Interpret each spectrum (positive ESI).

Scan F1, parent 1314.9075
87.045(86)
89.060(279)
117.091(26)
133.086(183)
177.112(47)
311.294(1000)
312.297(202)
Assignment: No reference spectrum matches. No formula scored well. By mass alone: 133.086 C6H13O3+, 89.060 C4H9O2+, 87.045 C4H7O2+. Often a marker: 133.086 (polyethylene glycol unit), 89.060 (polyethylene glycol unit); isomers are possible. RT = 357 s

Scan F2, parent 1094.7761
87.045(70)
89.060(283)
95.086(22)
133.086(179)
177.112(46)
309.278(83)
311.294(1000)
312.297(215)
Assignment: C54H112NO20+; most likely C54H108O20 as [M+NH4]+. No structure assigned. RT = 358 s.
Structure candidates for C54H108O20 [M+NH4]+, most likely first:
CCCCCCCCCCCCCCCCCC(=O)OCCOCCOCCOCCOCCOCCOCCOCCOCCOCCOCCOCCOCCOCCOCCOCCOCCOCCO (in silico) 22%
something else 78%
Fragment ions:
311.294 = C20H39O2+
309.278 = C20H37O2+
177.112 = C8H17O4+
133.086 = C6H13O3+
89.060 = C4H9O2+
87.045 = C4H7O2+

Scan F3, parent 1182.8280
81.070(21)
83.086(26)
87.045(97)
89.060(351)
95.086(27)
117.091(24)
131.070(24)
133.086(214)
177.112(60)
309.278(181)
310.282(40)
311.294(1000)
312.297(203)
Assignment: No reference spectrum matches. No formula scored well. By mass alone: 89.060 C4H9O2+, 87.045 C4H7O2+. Often a marker: 89.060 (polyethylene glycol unit); isomers are possible. RT = 358 s

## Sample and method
Listed for the study as a whole: Homo sapiens, environmental samples
Mass spectrometer: Orbitrap (Q-Exactive)
Study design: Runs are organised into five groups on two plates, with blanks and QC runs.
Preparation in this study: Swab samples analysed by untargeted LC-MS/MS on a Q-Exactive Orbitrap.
Sample metadata: material: swab
